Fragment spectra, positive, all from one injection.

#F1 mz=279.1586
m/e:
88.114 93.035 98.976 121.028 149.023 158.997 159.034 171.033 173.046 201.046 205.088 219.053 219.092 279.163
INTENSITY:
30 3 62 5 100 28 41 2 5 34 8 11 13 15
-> Reads as calcium adduct ion (CaC10H27N2O4+). Estimated probability 0.73. Retention time: 664 s.

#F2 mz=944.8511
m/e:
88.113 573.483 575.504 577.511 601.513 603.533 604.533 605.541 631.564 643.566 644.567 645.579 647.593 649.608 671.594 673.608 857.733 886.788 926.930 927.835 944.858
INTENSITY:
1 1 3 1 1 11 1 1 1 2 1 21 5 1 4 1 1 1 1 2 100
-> Tentative composition C60H112NO6+. Retention time: 660 s.

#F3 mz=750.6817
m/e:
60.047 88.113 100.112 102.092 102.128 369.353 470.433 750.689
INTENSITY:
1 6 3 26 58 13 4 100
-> Small ions: 102.128 C6H16N+, 102.092 C5H12NO+, 88.113 C5H14N+. No confident formula. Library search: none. Retention time: 639 s.

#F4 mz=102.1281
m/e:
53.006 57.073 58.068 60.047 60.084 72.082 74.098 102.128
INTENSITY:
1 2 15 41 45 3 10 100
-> Tentative composition C6H16N+. Much of the strong signal is not assigned to this ion. Retention time: 672 s.

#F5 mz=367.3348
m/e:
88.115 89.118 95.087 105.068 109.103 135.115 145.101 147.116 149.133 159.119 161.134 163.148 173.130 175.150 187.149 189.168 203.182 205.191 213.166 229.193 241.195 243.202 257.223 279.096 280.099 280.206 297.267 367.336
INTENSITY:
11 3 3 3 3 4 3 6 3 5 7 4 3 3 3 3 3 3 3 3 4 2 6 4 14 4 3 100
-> Tentative composition C27H43+. This scan alone may not settle the call. Retention time: 649 s.

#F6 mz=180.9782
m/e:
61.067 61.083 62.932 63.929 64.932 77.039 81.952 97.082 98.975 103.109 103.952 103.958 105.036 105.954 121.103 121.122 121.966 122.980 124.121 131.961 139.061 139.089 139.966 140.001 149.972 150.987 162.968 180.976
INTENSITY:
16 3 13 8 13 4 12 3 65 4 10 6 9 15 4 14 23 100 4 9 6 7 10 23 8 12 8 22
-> Reads as inorganic or metal-containing ion. Estimated probability 0.80. Retention time: 672 s.

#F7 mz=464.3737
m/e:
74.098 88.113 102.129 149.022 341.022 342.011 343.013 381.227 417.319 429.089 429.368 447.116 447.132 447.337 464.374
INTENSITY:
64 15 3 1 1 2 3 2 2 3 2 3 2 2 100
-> Tentative composition C28H50NO4+. This scan alone may not settle the call. Retention time: 675 s.

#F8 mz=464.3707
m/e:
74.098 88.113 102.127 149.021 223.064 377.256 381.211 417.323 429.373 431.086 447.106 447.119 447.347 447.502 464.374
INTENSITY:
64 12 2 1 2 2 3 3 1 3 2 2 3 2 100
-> Tentative composition C28H50NO4+. This scan alone may not settle the call. Retention time: 698 s.

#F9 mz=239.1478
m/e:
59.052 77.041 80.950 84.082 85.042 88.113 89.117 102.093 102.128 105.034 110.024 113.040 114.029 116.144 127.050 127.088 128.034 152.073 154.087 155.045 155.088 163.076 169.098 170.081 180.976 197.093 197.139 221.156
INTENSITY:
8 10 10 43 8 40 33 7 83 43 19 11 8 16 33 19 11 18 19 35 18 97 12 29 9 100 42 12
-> Precursor loses C2H2O to 197.139. Small ions: 127.050 C5H7N2O2+, 116.144 C7H18N+, 102.128 C6H16N+. No confident formula. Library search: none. Retention time: 788 s.

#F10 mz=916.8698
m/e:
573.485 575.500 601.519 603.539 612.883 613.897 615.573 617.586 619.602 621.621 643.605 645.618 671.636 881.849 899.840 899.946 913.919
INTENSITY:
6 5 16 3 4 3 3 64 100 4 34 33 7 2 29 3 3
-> Tentative composition C59H114NO5+. Retention time: 674 s.
Peak assignments: m/z 899.840 C59H111O5+ loss of NH3; m/z 671.636 C45H83O3+; m/z 645.618 C43H81O3+; m/z 643.605 C43H79O3+; m/z 621.621 C41H81O3+; m/z 619.602 C41H79O3+; m/z 617.586 C41H77O3+

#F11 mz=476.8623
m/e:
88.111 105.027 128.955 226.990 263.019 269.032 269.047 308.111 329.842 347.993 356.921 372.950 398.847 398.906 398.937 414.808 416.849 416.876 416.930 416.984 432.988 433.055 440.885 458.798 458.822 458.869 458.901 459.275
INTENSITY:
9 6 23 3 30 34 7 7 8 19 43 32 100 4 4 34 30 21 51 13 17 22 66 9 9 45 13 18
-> Reads as inorganic or metal-containing ion. Estimated probability 0.65. Retention time: 770 s.

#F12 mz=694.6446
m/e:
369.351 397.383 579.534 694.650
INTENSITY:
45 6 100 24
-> Tentative composition C47H84NO2+. Retention time: 662 s.

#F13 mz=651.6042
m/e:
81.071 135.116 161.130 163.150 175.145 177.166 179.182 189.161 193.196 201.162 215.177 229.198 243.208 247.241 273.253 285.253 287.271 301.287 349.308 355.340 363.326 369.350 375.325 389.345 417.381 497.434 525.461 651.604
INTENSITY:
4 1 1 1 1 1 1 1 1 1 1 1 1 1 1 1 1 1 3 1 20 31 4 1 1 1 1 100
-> Tentatively the lipid CE 18:1 (C45H78O2, [M+H]+). Estimated probability 0.60. Retention time: 651 s.
Peak assignments: m/z 651.604 precursor; m/z 375.325 C25H43O2+; m/z 369.350 C27H45+; m/z 363.326 C24H43O2+; m/z 349.308 C23H41O2+

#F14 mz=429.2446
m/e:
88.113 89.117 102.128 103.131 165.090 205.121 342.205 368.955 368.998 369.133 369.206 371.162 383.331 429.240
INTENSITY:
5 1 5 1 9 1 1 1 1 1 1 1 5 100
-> Small ions: 102.128 C6H16N+, 88.113 C5H14N+. No confident formula. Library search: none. Retention time: 812 s.

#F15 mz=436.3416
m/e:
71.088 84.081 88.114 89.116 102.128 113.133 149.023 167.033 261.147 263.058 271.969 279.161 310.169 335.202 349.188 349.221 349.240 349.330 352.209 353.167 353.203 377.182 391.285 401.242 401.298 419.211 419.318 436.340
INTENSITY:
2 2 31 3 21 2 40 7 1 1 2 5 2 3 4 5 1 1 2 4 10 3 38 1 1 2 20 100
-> Tentative composition C26H46NO4+. This ion alone may not settle the call. Estimated probability 0.89. Retention time: 766 s.
Peak assignments: m/z 436.340 precursor; m/z 419.318 C26H43O4+ loss of NH3; m/z 391.285 C24H39O4+ loss of C2H7N; m/z 167.033 C8H7O4+; m/z 149.023 C8H5O3+; m/z 113.133 C8H17+

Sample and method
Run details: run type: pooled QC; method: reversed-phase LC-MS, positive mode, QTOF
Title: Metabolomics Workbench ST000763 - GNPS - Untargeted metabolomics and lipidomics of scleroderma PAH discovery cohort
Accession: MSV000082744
